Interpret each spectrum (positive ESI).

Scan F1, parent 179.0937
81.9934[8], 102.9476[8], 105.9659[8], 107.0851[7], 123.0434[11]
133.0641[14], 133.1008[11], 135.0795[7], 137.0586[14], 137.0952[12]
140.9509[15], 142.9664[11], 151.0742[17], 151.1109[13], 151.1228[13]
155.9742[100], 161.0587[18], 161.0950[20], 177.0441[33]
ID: Low-mass fragments fit 137.0952 C9H13O+, 133.1008 C10H13+, 123.0434 C7H7O2+, 107.0851 C8H11+. Retention time: 33 s.

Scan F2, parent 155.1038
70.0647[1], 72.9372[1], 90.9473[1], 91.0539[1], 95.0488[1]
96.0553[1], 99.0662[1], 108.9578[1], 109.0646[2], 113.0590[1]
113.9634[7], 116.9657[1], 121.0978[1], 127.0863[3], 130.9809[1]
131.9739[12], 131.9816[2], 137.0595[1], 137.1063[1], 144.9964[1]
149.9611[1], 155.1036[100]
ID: Low-mass fragments fit 127.0863 C6H11N2O+, 109.0646 C7H9O+, 99.0662 C3H7N4+, 96.0553 C4H6N3+, 95.0488 C6H7O+. Retention time: 59 s.

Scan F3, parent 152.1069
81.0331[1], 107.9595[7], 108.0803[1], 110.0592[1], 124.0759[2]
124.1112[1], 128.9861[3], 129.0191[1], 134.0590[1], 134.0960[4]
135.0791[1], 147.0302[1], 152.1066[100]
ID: The ion is C9H14NO+. This scan alone may not settle the call. Retention time: 63 s.

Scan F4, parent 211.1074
70.0648[3] "C4H8N+", 86.0594[1] "C4H8NO+", 111.9721[1], 113.1066[2] "C6H13N2+ (C4H2O3 lost)", 128.0690[1]
133.0645[1] "C9H9O+ (CH6N2O2 lost)", 137.0595[2] "C8H9O2+ (C2H6N2O lost)", 137.0957[1] "C9H13O+ (CH2N2O2 lost)", 139.0744[1] "C8H11O2+ (C2H4N2O lost)", 147.1155[1]
151.0744[2] "C9H11O2+ (CH4N2O lost)", 151.0853[2] "C8H11N2O+ (C2H4O2 lost)", 165.0540[2] "C9H9O3+ (CH6N2 lost)", 165.1011[1] "C9H13N2O+ (CH2O2 lost)", 167.0691[1] "C9H11O3+ (CH4N2 lost)"
169.0849[1] "C9H13O3+ (CH2N2 lost)", 169.0975[2] "C8H13N2O2+ (C2H2O lost)", 175.0740[1], 179.0685[1], 179.0808[1] "C9H11N2O2+ (CH4O lost)"
193.0477[2], 193.0830[4], 193.0969[1] "C10H13N2O2+ (H2O lost)", 193.1206[1], 193.1332[1]
194.0495[1], 200.9169[1], 211.1081[100] "C10H15N2O3+ precursor"
ID: The ion is C10H15N2O3+. Retention time: 82 s.
Candidates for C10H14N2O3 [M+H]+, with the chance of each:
0.07 Cyclic-Pro-hyp, O=C1C2CC(O)CN2C(=O)C2CCCN12
0.06 Pelopurin A, O=C1C2CCCN2C(=O)C2(O)CCCN12
0.87 not listed

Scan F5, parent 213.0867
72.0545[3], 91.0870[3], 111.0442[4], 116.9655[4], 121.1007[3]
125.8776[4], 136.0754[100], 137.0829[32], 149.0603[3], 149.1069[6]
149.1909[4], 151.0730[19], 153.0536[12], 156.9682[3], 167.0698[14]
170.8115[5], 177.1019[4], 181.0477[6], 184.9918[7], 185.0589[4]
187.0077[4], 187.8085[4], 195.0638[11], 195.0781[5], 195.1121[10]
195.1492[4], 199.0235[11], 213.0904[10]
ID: Ranked ion formulas (unconfirmed): C9H13N2O4+ (score 0.80, explains 43%). The first would be C9H12N2O4 as [M+H]+. If C9H13N2O4+: fragments: 153.0536 C8H9O3+, 136.0754 C8H10NO+. Retention time: 90 s.

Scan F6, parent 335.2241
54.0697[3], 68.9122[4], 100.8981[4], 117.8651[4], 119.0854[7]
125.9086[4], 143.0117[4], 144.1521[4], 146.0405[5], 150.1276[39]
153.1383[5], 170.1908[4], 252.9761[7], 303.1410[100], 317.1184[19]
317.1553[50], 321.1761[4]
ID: Low-mass fragments fit 150.1276 C10H16N+, 119.0854 C9H11+. Retention time: 163 s.

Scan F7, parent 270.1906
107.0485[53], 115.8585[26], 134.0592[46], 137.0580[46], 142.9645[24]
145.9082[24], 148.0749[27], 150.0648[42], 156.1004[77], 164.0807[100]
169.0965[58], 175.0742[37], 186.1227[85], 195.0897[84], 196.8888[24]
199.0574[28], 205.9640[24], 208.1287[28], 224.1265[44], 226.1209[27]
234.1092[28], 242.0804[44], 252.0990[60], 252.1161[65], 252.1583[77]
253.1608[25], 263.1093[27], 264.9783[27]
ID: The ion is C11H28NO6+. This scan alone may not settle the call. Retention time: 179 s.

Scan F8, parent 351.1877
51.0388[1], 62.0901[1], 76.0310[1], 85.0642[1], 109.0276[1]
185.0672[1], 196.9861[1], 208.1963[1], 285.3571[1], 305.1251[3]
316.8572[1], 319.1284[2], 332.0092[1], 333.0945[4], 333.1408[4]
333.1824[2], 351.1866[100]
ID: Low-mass fragments fit 109.0276 C6H5O2+, 85.0642 C5H9O+. Retention time: 179 s.

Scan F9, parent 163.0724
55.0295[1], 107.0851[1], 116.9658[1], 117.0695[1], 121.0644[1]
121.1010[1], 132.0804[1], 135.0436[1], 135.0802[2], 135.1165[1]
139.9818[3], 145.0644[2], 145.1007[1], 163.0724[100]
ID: Low-mass fragments fit 121.0644 C8H9O+, 107.0851 C8H11+. Retention time: 261 s.

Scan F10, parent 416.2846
73.0644[35] "C4H9O+ (piece *CCOCC)", 87.0434[6] "C4H7O2+", 89.0593[80] "C4H9O2+", 107.0693[6] "C4H11O3+ (piece *OCCOCCO)", 117.0907[100] "C6H13O2+ (piece *CCOCCOCC)"
130.0856[3], 131.0685[3], 133.0856[89] "C6H13O3+", 137.0582[2], 161.1167[22] "C8H17O3+ (piece *CCOCCOCCOCC)"
177.1116[22] "C8H17O4+", 398.2298[3], 399.2540[6]
ID: Likely 3,6,9,12,15,18,21,24-octaoxahexacosan-1-ol, CCOCCOCCOCCOCCOCCOCCOCCOCCO (C18H38O9, [M+NH4]+). Class: Organooxygen compounds. Retention time: 262 s.
Candidates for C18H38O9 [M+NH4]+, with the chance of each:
0.74 3,6,9,12,15,18,21,24-octaoxahexacosan-1-ol, CCOCCOCCOCCOCCOCCOCCOCCOCCO
0.26 not listed

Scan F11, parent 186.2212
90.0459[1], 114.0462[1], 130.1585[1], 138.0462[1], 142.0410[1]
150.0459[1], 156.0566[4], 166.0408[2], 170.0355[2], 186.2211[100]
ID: The ion is C12H28N+. This scan alone may not settle the call. Retention time: 300 s.

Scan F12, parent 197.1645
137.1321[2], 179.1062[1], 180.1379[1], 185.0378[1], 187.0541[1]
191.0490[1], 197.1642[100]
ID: The ion is C11H21N2O+. Retention time: 359 s.

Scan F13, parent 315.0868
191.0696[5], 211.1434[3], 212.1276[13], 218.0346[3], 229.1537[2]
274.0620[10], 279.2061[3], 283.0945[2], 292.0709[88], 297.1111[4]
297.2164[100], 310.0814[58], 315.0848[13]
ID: Best ion formula, uncertain: C15H17ClN2NaO2+. Another ion of the same compound would help confirm this. Much of the strong signal is not assigned to this ion. Retention time: 363 s.

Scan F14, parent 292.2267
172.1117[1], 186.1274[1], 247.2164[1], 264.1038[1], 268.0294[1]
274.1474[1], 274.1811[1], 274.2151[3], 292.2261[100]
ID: The ion is C18H30NO2+. Retention time: 369 s.

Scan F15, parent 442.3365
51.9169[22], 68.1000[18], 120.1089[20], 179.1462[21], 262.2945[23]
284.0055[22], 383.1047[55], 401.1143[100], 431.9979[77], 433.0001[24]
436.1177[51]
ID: The ion is C21H48NO8+. This scan alone may not settle the call. Retention time: 447 s.

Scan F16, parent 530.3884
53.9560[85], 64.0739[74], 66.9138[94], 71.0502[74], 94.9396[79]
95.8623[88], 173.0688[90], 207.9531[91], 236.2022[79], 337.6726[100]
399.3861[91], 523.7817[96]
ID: The ion is C25H56NO10+. This scan alone may not settle the call. Retention time: 452 s.

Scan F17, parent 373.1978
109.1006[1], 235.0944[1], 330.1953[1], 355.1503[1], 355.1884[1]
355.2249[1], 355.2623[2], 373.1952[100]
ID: Likely formula C20H30O5 ([M+Na]+, ion C20H30NaO5+). Retention time: 457 s.

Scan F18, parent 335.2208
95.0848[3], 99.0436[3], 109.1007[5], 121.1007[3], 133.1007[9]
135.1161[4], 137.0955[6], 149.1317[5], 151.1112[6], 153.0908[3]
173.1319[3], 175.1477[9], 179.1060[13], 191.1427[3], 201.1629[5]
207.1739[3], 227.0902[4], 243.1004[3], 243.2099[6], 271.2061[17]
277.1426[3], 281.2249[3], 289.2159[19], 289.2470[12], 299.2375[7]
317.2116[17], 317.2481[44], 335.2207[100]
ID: Likely formula C20H30O4 ([M+H]+, ion C20H31O4+). Retention time: 494 s.

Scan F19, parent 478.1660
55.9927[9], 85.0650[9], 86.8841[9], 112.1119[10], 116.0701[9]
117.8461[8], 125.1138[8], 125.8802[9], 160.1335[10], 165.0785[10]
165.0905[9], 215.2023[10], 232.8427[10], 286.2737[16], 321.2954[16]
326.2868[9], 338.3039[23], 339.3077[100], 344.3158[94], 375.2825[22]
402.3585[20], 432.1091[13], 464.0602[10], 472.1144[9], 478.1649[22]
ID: Low-mass fragments fit 116.0701 C5H10NO2+, 112.1119 C7H14N+, 85.0650 C5H9O+. Retention time: 509 s.

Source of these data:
Source given for the study: environmental samples
Instrument: LTQ Orbitrap Elite
Study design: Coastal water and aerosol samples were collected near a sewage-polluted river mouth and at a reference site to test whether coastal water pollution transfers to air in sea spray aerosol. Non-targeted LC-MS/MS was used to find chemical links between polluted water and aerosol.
Material: sea spray aerosol on filter
Study: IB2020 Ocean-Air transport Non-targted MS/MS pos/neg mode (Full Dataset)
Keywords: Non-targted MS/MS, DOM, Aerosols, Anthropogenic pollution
